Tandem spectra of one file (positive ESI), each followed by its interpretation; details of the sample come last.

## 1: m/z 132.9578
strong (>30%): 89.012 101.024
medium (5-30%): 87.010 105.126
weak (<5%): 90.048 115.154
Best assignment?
Reads as inorganic or metal-containing ion. A better scan would help confirm this. Observed at 11.7 min.

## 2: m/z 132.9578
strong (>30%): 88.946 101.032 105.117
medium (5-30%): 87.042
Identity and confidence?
Reads as inorganic or metal-containing ion. A better scan would help confirm this. Observed at 11.4 min.

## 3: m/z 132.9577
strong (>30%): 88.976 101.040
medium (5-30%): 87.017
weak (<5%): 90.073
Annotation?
Reads as inorganic or metal-containing ion. A better scan would help confirm this. Observed at 11.6 min.

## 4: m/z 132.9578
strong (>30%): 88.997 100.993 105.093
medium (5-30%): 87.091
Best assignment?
Reads as inorganic or metal-containing ion. A better scan would help confirm this. Observed at 11.4 min.

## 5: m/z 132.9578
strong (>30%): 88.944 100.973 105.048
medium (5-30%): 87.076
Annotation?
Reads as inorganic or metal-containing ion. A better scan would help confirm this. Observed at 11.4 min.

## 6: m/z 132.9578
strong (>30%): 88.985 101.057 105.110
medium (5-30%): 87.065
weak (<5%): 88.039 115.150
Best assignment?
Reads as inorganic or metal-containing ion. A better scan would help confirm this. Observed at 11.5 min.

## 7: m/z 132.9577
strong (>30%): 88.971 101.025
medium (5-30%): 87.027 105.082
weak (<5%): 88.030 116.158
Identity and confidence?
Reads as inorganic or metal-containing ion. A better scan would help confirm this. Observed at 11.6 min.

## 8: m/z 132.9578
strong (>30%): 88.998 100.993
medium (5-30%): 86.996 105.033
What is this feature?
Reads as inorganic or metal-containing ion. A better scan would help confirm this. Observed at 11.7 min.

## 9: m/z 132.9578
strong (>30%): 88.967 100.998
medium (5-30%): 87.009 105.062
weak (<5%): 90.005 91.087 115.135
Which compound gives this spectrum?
Reads as inorganic or metal-containing ion. A better scan would help confirm this. Observed at 11.6 min.

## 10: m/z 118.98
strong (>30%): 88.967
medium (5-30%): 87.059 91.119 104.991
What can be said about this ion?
Reads as inorganic or metal-containing ion. A better scan would help confirm this. Observed at 11.6 min.

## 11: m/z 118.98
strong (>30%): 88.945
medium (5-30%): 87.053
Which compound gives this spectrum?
Reads as inorganic or metal-containing ion. A better scan would help confirm this. Observed at 11.4 min.

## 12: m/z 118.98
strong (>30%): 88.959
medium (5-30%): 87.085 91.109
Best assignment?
Reads as inorganic or metal-containing ion. Observed at 11.7 min.

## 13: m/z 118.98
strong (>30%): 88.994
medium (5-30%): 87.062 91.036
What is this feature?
Reads as inorganic or metal-containing ion. A better scan would help confirm this. Observed at 11.5 min.

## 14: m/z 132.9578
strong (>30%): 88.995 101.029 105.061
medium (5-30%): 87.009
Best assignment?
Reads as inorganic or metal-containing ion. A better scan would help confirm this. Observed at 11.4 min.

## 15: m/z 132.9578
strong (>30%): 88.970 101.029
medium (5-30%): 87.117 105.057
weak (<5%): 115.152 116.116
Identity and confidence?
Reads as inorganic or metal-containing ion. A better scan would help confirm this. Observed at 11.5 min.

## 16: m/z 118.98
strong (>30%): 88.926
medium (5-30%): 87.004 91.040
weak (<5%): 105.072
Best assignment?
Reads as inorganic or metal-containing ion. A better scan would help confirm this. Observed at 11.7 min.

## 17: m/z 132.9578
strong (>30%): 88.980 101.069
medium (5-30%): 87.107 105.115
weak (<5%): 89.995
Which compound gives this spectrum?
Reads as inorganic or metal-containing ion. A better scan would help confirm this. Observed at 11.7 min.

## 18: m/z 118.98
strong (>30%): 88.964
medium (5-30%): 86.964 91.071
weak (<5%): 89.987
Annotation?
Reads as inorganic or metal-containing ion. A better scan would help confirm this. Observed at 11.7 min.

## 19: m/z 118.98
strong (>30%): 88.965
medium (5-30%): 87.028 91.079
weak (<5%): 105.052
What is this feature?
Reads as inorganic or metal-containing ion. A better scan would help confirm this. Observed at 11.6 min.

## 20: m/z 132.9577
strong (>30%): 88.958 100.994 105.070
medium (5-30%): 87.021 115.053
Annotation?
Reads as inorganic or metal-containing ion. A better scan would help confirm this. Observed at 11.5 min.

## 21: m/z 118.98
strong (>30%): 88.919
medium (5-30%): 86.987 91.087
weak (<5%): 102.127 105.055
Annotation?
Reads as inorganic or metal-containing ion. A better scan would help confirm this. Observed at 11.7 min.

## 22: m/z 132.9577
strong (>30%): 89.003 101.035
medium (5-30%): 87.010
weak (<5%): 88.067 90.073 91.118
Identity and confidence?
Reads as inorganic or metal-containing ion. A better scan would help confirm this. Observed at 11.5 min.

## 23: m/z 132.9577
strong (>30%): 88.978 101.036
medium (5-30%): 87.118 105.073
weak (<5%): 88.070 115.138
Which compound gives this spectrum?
Reads as inorganic or metal-containing ion. A better scan would help confirm this. Observed at 11.7 min.

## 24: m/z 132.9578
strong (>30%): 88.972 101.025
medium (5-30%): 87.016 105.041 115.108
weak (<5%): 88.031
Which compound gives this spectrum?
Reads as inorganic or metal-containing ion. A better scan would help confirm this. Observed at 11.7 min.

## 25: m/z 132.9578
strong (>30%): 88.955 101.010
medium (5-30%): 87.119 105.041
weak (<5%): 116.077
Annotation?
Reads as inorganic or metal-containing ion. A better scan would help confirm this. Observed at 11.7 min.

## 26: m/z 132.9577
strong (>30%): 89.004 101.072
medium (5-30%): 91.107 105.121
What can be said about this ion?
Reads as inorganic or metal-containing ion. A better scan would help confirm this. Observed at 11.7 min.

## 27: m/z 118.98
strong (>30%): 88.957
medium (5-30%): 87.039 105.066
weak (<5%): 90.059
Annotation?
Reads as inorganic or metal-containing ion. A better scan would help confirm this. Observed at 11.6 min.

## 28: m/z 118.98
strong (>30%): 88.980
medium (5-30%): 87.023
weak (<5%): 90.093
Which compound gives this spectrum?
Reads as inorganic or metal-containing ion. A better scan would help confirm this. Observed at 11.5 min.

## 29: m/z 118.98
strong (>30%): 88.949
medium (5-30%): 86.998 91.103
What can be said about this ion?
Reads as inorganic or metal-containing ion. A better scan would help confirm this. Observed at 11.7 min.

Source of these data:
MS platform: LTQ Orbitrap Velos (Thermo Scientific)
Run type: pooled QC
Title: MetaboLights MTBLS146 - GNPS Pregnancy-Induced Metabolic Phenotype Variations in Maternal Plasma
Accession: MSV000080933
